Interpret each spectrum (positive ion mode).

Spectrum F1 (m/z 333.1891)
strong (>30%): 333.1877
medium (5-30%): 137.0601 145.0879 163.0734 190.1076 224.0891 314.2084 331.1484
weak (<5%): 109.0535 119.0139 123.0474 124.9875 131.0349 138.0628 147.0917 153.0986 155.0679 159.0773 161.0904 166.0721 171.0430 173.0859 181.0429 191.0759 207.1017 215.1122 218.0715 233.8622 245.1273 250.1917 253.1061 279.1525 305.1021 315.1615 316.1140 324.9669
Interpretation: Low-mass fragments fit 147.0917 C9H11N2+, 137.0601 C8H9O2+. It comes off at 2.4 min.

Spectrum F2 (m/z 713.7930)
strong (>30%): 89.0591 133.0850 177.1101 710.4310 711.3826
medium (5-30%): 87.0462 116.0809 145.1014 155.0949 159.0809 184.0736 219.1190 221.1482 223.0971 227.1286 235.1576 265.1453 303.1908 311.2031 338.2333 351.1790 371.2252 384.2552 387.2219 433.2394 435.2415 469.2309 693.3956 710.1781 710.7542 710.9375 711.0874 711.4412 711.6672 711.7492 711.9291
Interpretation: Low-mass fragments fit 145.1014 C11H13+, 116.0809 C4H10N3O+, 89.0591 C4H9O2+. It comes off at 5.2 min.

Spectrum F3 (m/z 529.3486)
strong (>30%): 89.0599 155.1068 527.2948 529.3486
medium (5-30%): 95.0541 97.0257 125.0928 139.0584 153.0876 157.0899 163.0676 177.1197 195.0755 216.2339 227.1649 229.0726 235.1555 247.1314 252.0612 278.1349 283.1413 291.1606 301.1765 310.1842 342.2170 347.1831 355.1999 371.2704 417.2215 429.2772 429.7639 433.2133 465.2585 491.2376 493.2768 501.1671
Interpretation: Low-mass fragments fit 155.1068 C9H15O2+, 89.0599 C4H9O2+. It comes off at 4.6 min.

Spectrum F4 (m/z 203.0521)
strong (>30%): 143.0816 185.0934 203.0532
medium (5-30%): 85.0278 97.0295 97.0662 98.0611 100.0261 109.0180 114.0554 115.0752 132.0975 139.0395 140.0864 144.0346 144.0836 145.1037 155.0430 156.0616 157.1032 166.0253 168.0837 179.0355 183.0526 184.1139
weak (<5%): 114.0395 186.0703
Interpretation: Unknown. It comes off at 0.5 min.

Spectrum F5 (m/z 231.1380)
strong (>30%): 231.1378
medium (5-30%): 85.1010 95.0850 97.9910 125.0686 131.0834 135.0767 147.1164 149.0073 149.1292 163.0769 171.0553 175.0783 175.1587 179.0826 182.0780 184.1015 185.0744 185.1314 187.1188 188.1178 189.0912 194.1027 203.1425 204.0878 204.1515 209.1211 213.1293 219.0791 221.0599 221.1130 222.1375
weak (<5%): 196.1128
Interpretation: Ion formula C15H19O2+; adduct and structure open. It comes off at 4.7 min.

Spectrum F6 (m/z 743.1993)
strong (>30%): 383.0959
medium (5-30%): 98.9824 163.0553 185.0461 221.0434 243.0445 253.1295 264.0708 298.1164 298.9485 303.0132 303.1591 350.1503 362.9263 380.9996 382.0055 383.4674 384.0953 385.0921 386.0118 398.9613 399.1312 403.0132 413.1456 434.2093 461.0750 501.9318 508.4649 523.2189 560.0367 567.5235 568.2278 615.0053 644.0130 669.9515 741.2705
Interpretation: Ion formula probably C30H40NaO20+. Confidence 0.62. It comes off at 0.7 min.
Fragment ions: 221.0434: C11H9O5+; 298.9485: C4H4NaO14+; 303.1591: C18H23O4+; 385.0921: C20H17O8+; 403.0132: C14H11O14+; 523.2189: C26H35O11+

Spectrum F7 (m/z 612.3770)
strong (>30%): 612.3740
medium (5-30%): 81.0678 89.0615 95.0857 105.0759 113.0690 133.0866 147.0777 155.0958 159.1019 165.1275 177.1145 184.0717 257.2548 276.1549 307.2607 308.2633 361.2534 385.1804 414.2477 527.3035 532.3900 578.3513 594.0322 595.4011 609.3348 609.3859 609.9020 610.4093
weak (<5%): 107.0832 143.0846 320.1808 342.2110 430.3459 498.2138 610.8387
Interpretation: Low-mass fragments fit 165.1275 C11H17O+, 159.1019 C8H15O3+, 143.0846 C11H11+, 95.0857 C7H11+. It comes off at 5.9 min.

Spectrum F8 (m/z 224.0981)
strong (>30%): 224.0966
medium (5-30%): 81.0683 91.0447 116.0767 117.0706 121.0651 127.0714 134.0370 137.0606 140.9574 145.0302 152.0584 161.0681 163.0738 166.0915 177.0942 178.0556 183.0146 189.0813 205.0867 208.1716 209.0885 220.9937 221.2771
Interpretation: Precursor loses C2H6O to 178.0556. It comes off at 1.5 min.

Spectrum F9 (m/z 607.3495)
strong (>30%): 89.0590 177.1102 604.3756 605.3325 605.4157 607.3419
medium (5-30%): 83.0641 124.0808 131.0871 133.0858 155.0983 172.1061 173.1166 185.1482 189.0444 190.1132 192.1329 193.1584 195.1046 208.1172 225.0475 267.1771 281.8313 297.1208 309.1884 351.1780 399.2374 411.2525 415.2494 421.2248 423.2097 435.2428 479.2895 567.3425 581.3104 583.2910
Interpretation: Low-mass fragments fit 133.0858 C6H13O3+, 89.0590 C4H9O2+. It comes off at 5.3 min.

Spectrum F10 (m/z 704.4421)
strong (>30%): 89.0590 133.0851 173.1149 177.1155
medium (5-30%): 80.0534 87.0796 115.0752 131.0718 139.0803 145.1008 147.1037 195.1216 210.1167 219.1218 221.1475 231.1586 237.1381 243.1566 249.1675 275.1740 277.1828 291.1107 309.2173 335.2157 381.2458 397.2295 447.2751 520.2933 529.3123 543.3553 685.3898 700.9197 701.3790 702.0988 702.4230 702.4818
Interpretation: Low-mass fragments fit 145.1008 C11H13+, 115.0752 C6H11O2+, 89.0590 C4H9O2+. It comes off at 5.0 min.

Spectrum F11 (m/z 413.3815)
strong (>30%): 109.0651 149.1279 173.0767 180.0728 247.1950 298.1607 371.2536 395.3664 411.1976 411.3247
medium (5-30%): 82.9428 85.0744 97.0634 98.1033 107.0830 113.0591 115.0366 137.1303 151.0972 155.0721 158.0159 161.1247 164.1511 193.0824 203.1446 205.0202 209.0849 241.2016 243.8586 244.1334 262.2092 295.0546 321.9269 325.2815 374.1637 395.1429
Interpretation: Low-mass fragments fit 149.1279 C6H17N2O2+, 109.0651 C7H9O+. It comes off at 9.7 min.
